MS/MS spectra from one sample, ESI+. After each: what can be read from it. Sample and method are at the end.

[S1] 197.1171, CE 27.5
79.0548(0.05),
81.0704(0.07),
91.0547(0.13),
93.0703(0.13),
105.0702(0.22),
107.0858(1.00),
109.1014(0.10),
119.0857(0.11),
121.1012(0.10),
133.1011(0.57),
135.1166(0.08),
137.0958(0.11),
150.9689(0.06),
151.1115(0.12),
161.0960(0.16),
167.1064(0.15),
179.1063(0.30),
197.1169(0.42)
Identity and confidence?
[M+H]+ of C11H16O3, probably Loliolide, CC1(C)CC(O)CC2(C)OC(=O)C=C12. (p = 0.73).
Structure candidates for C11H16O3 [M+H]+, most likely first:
- Loliolide, CC1(C)CC(O)CC2(C)OC(=O)C=C12 0.73
- CC1C2CC(C1CO)C1C(=O)OCC21 0.05
- not listed 0.22
Peaks:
- 79.0548: C6H7+ (C5H10O3 lost)
- 81.0704: C6H9+ (C5H8O3 lost)
- 91.0547: C7H7+ (C4H10O3 lost)
- 93.0703: C7H9+ (C4H8O3 lost)
- 105.0702: C8H9+ (C3H8O3 lost)
- 107.0858: C8H11+ (C3H6O3 lost)
- 109.1014: C8H13+ (C3H4O3 lost)
- 119.0857: C9H11+ (C2H6O3 lost)
- 121.1012: C9H13+ (C2H4O3 lost)
- 133.1011: C10H13+ (CH2O2 + H2O lost)
- 135.1166: C10H15+ (CH2O3 lost)
- 137.0958: C9H13O+ (C2H4O2 lost)
- 151.1115: C10H15O+ (CH2O2 lost)
- 161.0960: C11H13O+ (2 H2O lost)
- 167.1064: C10H15O2+ (CH2O lost)
- 179.1063: C11H15O2+ (H2O lost)
- 197.1169: precursor

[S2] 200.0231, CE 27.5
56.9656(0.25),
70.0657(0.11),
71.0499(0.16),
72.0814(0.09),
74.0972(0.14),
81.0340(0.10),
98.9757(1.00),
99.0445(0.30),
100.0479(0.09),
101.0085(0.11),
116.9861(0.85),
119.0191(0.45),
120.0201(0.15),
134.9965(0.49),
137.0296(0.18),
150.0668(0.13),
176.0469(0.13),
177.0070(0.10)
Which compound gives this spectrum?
Low-mass fragments fit 81.0340 C5H5O+, 71.0499 C4H7O+.

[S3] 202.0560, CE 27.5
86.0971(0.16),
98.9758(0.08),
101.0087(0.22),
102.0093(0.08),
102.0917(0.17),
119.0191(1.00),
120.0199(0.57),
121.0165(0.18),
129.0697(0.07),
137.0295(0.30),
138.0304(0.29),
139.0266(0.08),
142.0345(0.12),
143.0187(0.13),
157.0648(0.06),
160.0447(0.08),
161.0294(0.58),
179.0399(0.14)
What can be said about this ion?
Precursor loses C2H4O2 to 142.0345. Low-mass fragments fit 129.0697 C10H9+.

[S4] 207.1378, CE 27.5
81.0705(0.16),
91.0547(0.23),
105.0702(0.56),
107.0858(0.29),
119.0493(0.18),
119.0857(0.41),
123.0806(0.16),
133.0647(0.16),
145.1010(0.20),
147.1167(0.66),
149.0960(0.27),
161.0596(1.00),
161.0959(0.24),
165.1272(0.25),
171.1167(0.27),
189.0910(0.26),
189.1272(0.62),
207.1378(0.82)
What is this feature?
C13H19O2+; most likely C13H18O2 as [M+H]+. No structure assigned. (p = 0.74).
Structure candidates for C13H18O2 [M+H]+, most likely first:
- CC1=CCC2(O1)C(C)=CC(=O)CC2(C)C 0.05
- 4-Oxo-b-ionone, CC(=O)C=CC1=C(C)C(=O)CCC1(C)C 0.05
- 3,5,5-trimethyl-4-[(E)-3-oxobut-1-enyl]cyclohex-2-en-1-one, CC(=O)C=CC1C(C)=CC(=O)CC1(C)C 0.05
- C=C1C=CCC(C)(C)C1(O)C=CC(C)=O 0.03
- not listed 0.82
Peaks:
- 81.0705: C6H9+ (C7H10O2 lost)
- 91.0547: C7H7+ (C6H12O2 lost)
- 105.0702: C8H9+ (C5H10O2 lost)
- 107.0858: C8H11+ (C5H8O2 lost)
- 119.0493: C8H7O+ (C5H12O lost)
- 119.0857: C9H11+ (C4H8O2 lost)
- 123.0806: C8H11O+ (C5H8O lost)
- 133.0647: C9H9O+ (C4H10O lost)
- 145.1010: C11H13+ (C2H6O2 lost)
- 147.1167: C11H15+ (C2H4O2 lost)
- 149.0960: C10H13O+ (C3H6O lost)
- 161.0959: C11H13O+ (C2H6O lost)
- 165.1272: C11H17O+ (C2H2O lost)
- 171.1167: C13H15+ (2 H2O lost)
- 189.1272: C13H17O+ (H2O lost)
- 207.1378: precursor

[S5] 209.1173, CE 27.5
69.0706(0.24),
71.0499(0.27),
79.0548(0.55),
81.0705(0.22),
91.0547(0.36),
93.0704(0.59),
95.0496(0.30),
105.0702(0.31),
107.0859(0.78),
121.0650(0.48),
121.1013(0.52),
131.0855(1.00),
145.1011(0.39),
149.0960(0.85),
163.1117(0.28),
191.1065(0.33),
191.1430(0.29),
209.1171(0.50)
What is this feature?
[M+H-H2O]+ of C12H18O4; a weak lead is 12-hydroxyjasmonic acid, O=C(O)CC1CCC(=O)C1CC=CCCO or something close to it. (p = 0.63).
Structure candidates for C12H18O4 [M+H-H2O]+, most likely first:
- 12-hydroxyjasmonic acid, O=C(O)CC1CCC(=O)C1CC=CCCO 0.22
- 4'-hydroxyjasmonic acid, CC(O)C=CCC1C(=O)CCC1CC(=O)O 0.06
- not listed 0.72
Peaks:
- 69.0706: C5H9+ (C7H8O3 lost)
- 71.0499: C4H7O+ (C8H10O2 lost)
- 79.0548: C6H7+ (C6H10O3 lost)
- 81.0705: C6H9+ (C6H8O3 lost)
- 91.0547: C7H7+ (C5H10O3 lost)
- 93.0704: C7H9+ (C5H8O3 lost)
- 95.0496: C6H7O+ (C6H10O2 lost)
- 105.0702: C8H9+ (C4H8O3 lost)
- 107.0859: C8H11+ (C4H6O3 lost)
- 121.0650: C8H9O+ (C4H8O2 lost)
- 121.1013: C9H13+ (C3H4O3 lost)
- 131.0855: C10H11+ (C2H6O3 lost)
- 145.1011: C11H13+ (CH2O2 + H2O lost)
- 149.0960: C10H13O+ (C2H4O2 lost)
- 163.1117: C11H15O+ (CH2O2 lost)
- 191.1065: C12H15O2+ (H2O lost)
- 209.1171: precursor

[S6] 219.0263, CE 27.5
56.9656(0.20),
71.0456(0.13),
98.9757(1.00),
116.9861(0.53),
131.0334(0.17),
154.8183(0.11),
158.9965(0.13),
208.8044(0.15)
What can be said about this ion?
Likely calcium adduct ion: CaC3H12N2O5Na+. (p = 0.57).

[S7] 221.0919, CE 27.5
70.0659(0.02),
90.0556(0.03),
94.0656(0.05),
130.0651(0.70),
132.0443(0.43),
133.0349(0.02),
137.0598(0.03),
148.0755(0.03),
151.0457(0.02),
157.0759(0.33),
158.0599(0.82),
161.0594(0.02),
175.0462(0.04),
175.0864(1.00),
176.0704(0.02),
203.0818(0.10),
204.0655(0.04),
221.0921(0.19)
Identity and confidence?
Tentatively Oxindolylalanine, NC(CC1C(=O)Nc2ccccc21)C(=O)O (C11H12N2O3, [M+H]+). (p = 0.63).
Structure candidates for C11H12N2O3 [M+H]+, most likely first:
- Oxindolylalanine, NC(CC1C(=O)Nc2ccccc21)C(=O)O 0.63
- O=C(O)C1CC2c3ccccc3NOC2N1 0.04
- 2-(3-amino-2-oxo-3,4-dihydro-1H-quinolin-4-yl)acetic acid, NC1C(=O)Nc2ccccc2C1CC(=O)O 0.04
- O=C(O)C1CC2(O)c3ccccc3NC2N1 0.03
- not listed 0.26
Peaks:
- 94.0656: C6H8N+ (C5H5NO3 lost)
- 130.0651: C9H8N+ (C2H5NO3 lost)
- 132.0443: C8H6NO+ (C3H7NO2 lost)
- 157.0759: C10H9N2+ (CH2O2 + H2O lost)
- 158.0599: C10H8NO+ (CH5NO2 lost)
- 175.0864: C10H11N2O+ (CH2O2 lost)
- 203.0818: C11H11N2O2+ (H2O lost)
- 221.0921: precursor

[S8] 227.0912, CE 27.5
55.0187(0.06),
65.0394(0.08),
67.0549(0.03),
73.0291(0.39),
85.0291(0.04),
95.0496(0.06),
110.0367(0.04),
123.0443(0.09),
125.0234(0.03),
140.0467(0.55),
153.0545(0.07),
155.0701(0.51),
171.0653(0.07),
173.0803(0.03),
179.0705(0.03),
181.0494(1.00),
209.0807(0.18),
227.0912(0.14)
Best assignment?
[M+H]+ of C11H14O5, probably COc1cc(C(=O)CCO)cc(OC)c1O. Class: Organooxygen compounds. (p = 0.73).
Structure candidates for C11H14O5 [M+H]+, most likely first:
- COc1cc(C(=O)CCO)cc(OC)c1O 0.73
- not listed 0.27
Peaks:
- 55.0187: C3H3O+ (C8H12O4 lost)
- 65.0394: C5H5+ (C6H10O5 lost)
- 73.0291: C3H5O2+ (C8H10O3 lost)
- 85.0291: C4H5O2+ (C7H10O3 lost)
- 95.0496: C6H7O+ (C5H8O4 lost)
- 123.0443: C7H7O2+ (C4H8O3 lost)
- 140.0467: C7H8O3+•
- 153.0545: C8H9O3+ (piece *c1cc(OC)c(O)c(OC)c1)
- 155.0701: C8H11O3+ (piece *c1cc(OC)c(O)c(OC)c1)
- 171.0653: C8H11O4+ (C3H4O lost)
- 181.0494: C9H9O4+ (C2H6O lost)
- 209.0807: C11H13O4+ (H2O lost)
- 227.0912: precursor

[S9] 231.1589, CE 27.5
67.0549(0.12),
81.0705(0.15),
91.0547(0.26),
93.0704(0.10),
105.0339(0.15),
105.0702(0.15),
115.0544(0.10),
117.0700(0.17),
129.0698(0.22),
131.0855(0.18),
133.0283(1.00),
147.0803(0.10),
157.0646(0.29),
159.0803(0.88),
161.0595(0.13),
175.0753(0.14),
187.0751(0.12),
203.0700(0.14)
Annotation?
Ion formula probably C12H23O4+. Some main peaks are unassigned, so the spectrum may be mixed.

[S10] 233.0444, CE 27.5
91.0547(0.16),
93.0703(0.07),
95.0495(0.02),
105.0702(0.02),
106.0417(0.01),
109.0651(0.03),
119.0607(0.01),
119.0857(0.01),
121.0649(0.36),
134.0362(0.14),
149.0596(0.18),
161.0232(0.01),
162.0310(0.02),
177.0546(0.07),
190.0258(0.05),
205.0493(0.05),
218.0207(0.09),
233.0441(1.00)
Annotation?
The ion is C12H9O5+.

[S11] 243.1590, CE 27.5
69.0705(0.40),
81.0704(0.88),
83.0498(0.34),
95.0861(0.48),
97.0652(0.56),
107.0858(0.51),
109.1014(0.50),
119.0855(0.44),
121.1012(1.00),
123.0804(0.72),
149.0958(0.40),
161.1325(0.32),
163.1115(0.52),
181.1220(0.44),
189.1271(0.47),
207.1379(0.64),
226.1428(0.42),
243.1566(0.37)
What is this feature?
C13H23O4+; most likely C13H22O4 as [M+H]+. No structure assigned. (p = 0.82).
Peaks:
- 69.0705: C5H9+ (C8H14O4 lost)
- 81.0704: C6H9+ (C7H14O4 lost)
- 83.0498: C5H7O+ (C8H16O3 lost)
- 95.0861: C7H11+ (C6H12O4 lost)
- 97.0652: C6H9O+ (C7H14O3 lost)
- 107.0858: C8H11+ (C5H12O4 lost)
- 109.1014: C8H13+ (C5H10O4 lost)
- 119.0855: C9H11+ (C4H12O4 lost)
- 121.1012: C9H13+ (C4H10O4 lost)
- 123.0804: C8H11O+ (C5H12O3 lost)
- 149.0958: C10H13O+ (C3H10O3 lost)
- 161.1325: C12H17+ (CH6O4 lost)
- 163.1115: C11H15O+ (C2H8O3 lost)
- 181.1220: C11H17O2+ (C2H6O2 lost)
- 189.1271: C13H17O+ (3 H2O lost)
- 207.1379: C13H19O2+ (2 H2O lost)
- 243.1566: precursor

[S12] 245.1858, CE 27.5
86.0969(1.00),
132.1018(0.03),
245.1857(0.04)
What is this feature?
[M+H]+ of C12H24N2O3; a weak lead is Leucylleucine, CC(C)CC(N)C(=O)NC(CC(C)C)C(=O)O or something close to it. Class: Carboxylic acids and derivatives. (p = 0.53).
Structure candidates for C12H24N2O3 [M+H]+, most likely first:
- Leucylleucine, CC(C)CC(N)C(=O)NC(CC(C)C)C(=O)O 0.53
- H-Leu-Ile-OH, CCC(C)C(NC(=O)C(N)CC(C)C)C(=O)O 0.07
- H-Ile-Leu-OH, CCC(C)C(N)C(=O)NC(CC(C)C)C(=O)O 0.04
- not listed 0.36
Peaks:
- 86.0969: C5H12N+ (C7H13NO3 lost)
- 245.1857: precursor

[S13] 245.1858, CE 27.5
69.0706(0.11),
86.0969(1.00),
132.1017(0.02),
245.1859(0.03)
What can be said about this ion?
[M+H]+ of C12H24N2O3; a weak lead is H-Leu-Ile-OH, CCC(C)C(NC(=O)C(N)CC(C)C)C(=O)O or something close to it. Class: Carboxylic acids and derivatives. (p = 0.52).
Structure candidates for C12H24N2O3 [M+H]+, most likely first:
- Isoleucylisoleucine, CCC(C)C(N)C(=O)NC(C(=O)O)C(C)CC 0.06
- Leucylleucine, CC(C)CC(N)C(=O)NC(CC(C)C)C(=O)O 0.05
- H-Leu-Ile-OH, CCC(C)C(NC(=O)C(N)CC(C)C)C(=O)O 0.05
- H-Ile-Leu-OH, CCC(C)C(N)C(=O)NC(CC(C)C)C(=O)O 0.04
- not listed 0.80
Peaks:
- 69.0706: C5H9+ (C7H16N2O3 lost)
- 86.0969: C5H12N+ (C7H13NO3 lost)
- 245.1859: precursor

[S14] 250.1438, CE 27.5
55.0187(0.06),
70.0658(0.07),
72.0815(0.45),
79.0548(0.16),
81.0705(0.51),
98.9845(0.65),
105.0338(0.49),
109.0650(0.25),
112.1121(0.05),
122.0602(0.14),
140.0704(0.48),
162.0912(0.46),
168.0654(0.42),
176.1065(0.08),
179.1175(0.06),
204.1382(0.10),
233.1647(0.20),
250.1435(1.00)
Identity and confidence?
The ion is C14H20NO3+. (p = 1.00).
Peaks:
- 55.0187: C3H3O+ (C11H17NO2 lost)
- 70.0658: C4H8N+ (C10H12O3 lost)
- 72.0815: C4H10N+ (C10H10O3 lost)
- 79.0548: C6H7+ (C8H13NO3 lost)
- 81.0705: C6H9+ (C8H11NO3 lost)
- 105.0338: C7H5O+ (C7H15NO2 lost)
- 109.0650: C7H9O+ (C7H11NO2 lost)
- 112.1121: C7H14N+ (C7H6O3 lost)
- 122.0602: C7H8NO+ (C7H12O2 lost)
- 140.0704: C7H10NO2+ (C7H10O lost)
- 162.0912: C10H12NO+ (C4H8O2 lost)
- 168.0654: C8H10NO3+ (C6H10 lost)
- 176.1065: C11H14NO+ (C3H6O2 lost)
- 204.1382: C13H18NO+ (CH2O2 lost)
- 250.1435: precursor

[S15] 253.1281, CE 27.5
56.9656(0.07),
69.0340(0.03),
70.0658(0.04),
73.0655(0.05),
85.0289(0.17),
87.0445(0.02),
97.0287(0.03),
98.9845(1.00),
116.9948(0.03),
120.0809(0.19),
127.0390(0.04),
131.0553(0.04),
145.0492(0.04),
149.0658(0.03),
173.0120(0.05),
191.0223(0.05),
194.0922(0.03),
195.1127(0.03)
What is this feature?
Low-mass fragments fit 120.0809 C8H10N+, 85.0289 C4H5O2+.

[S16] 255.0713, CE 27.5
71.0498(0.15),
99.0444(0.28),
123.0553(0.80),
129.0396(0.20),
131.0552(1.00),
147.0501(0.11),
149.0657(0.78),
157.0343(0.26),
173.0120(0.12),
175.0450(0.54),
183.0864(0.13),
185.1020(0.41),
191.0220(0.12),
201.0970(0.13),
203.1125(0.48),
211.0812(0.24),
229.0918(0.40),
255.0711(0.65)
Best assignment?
Precursor loses CO2 to 211.0812. Low-mass fragments fit 123.0553 C6H7N2O+.

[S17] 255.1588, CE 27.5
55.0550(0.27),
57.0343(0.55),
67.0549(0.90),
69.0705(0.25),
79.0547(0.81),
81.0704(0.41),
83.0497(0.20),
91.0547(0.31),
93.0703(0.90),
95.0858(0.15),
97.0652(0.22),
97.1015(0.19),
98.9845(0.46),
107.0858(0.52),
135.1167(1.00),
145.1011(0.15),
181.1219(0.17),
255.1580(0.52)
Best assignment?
C14H23O4+; most likely C14H22O4 as [M+H]+. No structure assigned. (p = 0.72).
Peaks:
- 55.0550: C4H7+
- 57.0343: C3H5O+ (C11H18O3 lost)
- 67.0549: C5H7+ (C9H16O4 lost)
- 69.0705: C5H9+ (C9H14O4 lost)
- 79.0547: C6H7+ (C8H16O4 lost)
- 81.0704: C6H9+ (C8H14O4 lost)
- 83.0497: C5H7O+ (C9H16O3 lost)
- 91.0547: C7H7+ (C7H16O4 lost)
- 93.0703: C7H9+ (C7H14O4 lost)
- 95.0858: C7H11+ (C7H12O4 lost)
- 97.0652: C6H9O+ (C8H14O3 lost)
- 97.1015: C7H13+ (C7H10O4 lost)
- 107.0858: C8H11+ (C6H12O4 lost)
- 135.1167: C10H15+ (C4H8O4 lost)
- 145.1011: C11H13+ (C3H10O4 lost)
- 181.1219: C11H17O2+ (C3H6O2 lost)
- 255.1580: precursor

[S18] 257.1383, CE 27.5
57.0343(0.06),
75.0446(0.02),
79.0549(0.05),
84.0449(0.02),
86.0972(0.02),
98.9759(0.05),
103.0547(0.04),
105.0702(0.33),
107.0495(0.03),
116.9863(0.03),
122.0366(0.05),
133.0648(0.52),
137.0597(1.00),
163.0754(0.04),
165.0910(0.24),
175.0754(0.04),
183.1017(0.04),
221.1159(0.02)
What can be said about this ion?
Tentatively 2-[4-(3-Hydroxypropyl)-2-methoxyphenoxy]-1,3-propanediol, COc1cc(CCCO)ccc1OC(CO)CO (C13H20O5, [M+H]+). Class: Phenol ethers. (p = 0.63).
Structure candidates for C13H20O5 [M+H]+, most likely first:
- 2-[4-(3-Hydroxypropyl)-2-methoxyphenoxy]-1,3-propanediol, COc1cc(CCCO)ccc1OC(CO)CO 0.63
- not listed 0.37
Peaks:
- 57.0343: C3H5O+
- 79.0549: C6H7+ (C7H14O5 lost)
- 105.0702: C8H9+ (C5H12O5 lost)
- 133.0648: C9H9O+ (C4H12O4 lost)
- 137.0597: C8H9O2+ (C5H12O3 lost)
- 163.0754: C10H11O2+ (C3H10O3 lost)
- 165.0910: C10H13O2+ (C3H8O3 lost)

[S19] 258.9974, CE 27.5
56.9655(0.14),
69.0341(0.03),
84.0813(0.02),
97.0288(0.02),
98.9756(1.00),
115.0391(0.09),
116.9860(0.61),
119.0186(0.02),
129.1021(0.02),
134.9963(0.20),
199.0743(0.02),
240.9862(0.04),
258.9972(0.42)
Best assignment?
Reads as inorganic or metal-containing ion. (p = 0.80).

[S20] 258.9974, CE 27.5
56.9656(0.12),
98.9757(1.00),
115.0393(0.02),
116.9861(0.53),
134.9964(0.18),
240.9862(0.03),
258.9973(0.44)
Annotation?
Reads as inorganic or metal-containing ion. (p = 0.80).

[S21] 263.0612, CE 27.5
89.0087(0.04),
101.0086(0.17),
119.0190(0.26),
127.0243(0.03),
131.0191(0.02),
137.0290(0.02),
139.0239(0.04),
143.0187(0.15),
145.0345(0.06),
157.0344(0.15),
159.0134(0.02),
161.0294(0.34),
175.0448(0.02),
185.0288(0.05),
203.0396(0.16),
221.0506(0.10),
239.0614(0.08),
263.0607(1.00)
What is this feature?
Precursor loses C2H2O to 221.0506, C2H4O2 to 203.0396, C6H10O5 to 101.0086.

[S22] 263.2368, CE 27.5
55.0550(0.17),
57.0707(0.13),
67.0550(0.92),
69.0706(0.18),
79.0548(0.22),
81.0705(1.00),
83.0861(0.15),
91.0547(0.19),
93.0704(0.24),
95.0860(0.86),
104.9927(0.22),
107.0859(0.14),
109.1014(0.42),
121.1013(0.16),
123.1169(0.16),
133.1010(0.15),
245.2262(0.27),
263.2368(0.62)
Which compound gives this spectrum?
The ion is C18H31O+. Class: Fatty Acyls. (p = 1.00).
Peaks:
- 55.0550: C4H7+
- 57.0707: C4H9+
- 67.0550: C5H7+ (C13H24O lost)
- 69.0706: C5H9+ (C13H22O lost)
- 79.0548: C6H7+ (C12H24O lost)
- 81.0705: C6H9+ (C12H22O lost)
- 83.0861: C6H11+ (C12H20O lost)
- 91.0547: C7H7+ (C11H24O lost)
- 93.0704: C7H9+ (C11H22O lost)
- 95.0860: C7H11+ (C11H20O lost)
- 107.0859: C8H11+ (C10H20O lost)
- 109.1014: C8H13+ (C10H18O lost)
- 121.1013: C9H13+ (C9H18O lost)
- 123.1169: C9H15+ (C9H16O lost)
- 133.1010: C10H13+ (C8H18O lost)
- 245.2262: C18H29+ (H2O lost)
- 263.2368: precursor

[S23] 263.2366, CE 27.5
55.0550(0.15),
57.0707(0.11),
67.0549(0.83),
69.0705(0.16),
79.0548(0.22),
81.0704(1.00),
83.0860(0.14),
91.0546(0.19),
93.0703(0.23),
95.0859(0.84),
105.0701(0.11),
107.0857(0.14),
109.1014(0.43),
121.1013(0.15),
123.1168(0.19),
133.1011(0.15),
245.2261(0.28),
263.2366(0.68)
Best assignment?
The ion is C18H31O+. Class: Fatty Acyls. (p = 1.00).
Peaks:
- 55.0550: C4H7+
- 57.0707: C4H9+
- 67.0549: C5H7+ (C13H24O lost)
- 69.0705: C5H9+ (C13H22O lost)
- 79.0548: C6H7+ (C12H24O lost)
- 81.0704: C6H9+ (C12H22O lost)
- 83.0860: C6H11+ (C12H20O lost)
- 91.0546: C7H7+ (C11H24O lost)
- 93.0703: C7H9+ (C11H22O lost)
- 95.0859: C7H11+ (C11H20O lost)
- 105.0701: C8H9+ (C10H22O lost)
- 107.0857: C8H11+ (C10H20O lost)
- 109.1014: C8H13+ (C10H18O lost)
- 121.1013: C9H13+ (C9H18O lost)
- 123.1168: C9H15+ (C9H16O lost)
- 133.1011: C10H13+ (C8H18O lost)
- 245.2261: C18H29+ (H2O lost)
- 263.2366: precursor

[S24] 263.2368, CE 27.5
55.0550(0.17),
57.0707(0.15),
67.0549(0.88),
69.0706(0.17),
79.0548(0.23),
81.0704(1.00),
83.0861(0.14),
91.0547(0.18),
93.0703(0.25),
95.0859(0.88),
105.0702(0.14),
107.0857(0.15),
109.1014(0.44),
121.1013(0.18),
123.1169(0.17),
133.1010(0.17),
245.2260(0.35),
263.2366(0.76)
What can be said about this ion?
The ion is C18H31O+. Class: Fatty Acyls. (p = 1.00).
Peaks:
- 55.0550: C4H7+
- 57.0707: C4H9+
- 67.0549: C5H7+ (C13H24O lost)
- 69.0706: C5H9+ (C13H22O lost)
- 79.0548: C6H7+ (C12H24O lost)
- 81.0704: C6H9+ (C12H22O lost)
- 83.0861: C6H11+ (C12H20O lost)
- 91.0547: C7H7+ (C11H24O lost)
- 93.0703: C7H9+ (C11H22O lost)
- 95.0859: C7H11+ (C11H20O lost)
- 105.0702: C8H9+ (C10H22O lost)
- 107.0857: C8H11+ (C10H20O lost)
- 109.1014: C8H13+ (C10H18O lost)
- 121.1013: C9H13+ (C9H18O lost)
- 123.1169: C9H15+ (C9H16O lost)
- 133.1010: C10H13+ (C8H18O lost)
- 245.2260: C18H29+ (H2O lost)
- 263.2366: precursor

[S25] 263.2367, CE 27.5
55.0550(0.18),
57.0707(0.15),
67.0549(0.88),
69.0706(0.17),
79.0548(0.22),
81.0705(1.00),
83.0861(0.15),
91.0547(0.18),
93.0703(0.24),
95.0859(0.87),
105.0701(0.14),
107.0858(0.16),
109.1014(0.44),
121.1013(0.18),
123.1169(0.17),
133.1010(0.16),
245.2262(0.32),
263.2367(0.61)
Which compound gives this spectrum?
The ion is C18H31O+. Class: Fatty Acyls. (p = 1.00).
Peaks:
- 55.0550: C4H7+
- 57.0707: C4H9+
- 67.0549: C5H7+ (C13H24O lost)
- 69.0706: C5H9+ (C13H22O lost)
- 79.0548: C6H7+ (C12H24O lost)
- 81.0705: C6H9+ (C12H22O lost)
- 83.0861: C6H11+ (C12H20O lost)
- 91.0547: C7H7+ (C11H24O lost)
- 93.0703: C7H9+ (C11H22O lost)
- 95.0859: C7H11+ (C11H20O lost)
- 105.0701: C8H9+ (C10H22O lost)
- 107.0858: C8H11+ (C10H20O lost)
- 109.1014: C8H13+ (C10H18O lost)
- 121.1013: C9H13+ (C9H18O lost)
- 123.1169: C9H15+ (C9H16O lost)
- 133.1010: C10H13+ (C8H18O lost)
- 245.2262: C18H29+ (H2O lost)
- 263.2367: precursor

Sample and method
Organism listed for the study: Clematis chinensis
Instrument: Q Exactive
Project: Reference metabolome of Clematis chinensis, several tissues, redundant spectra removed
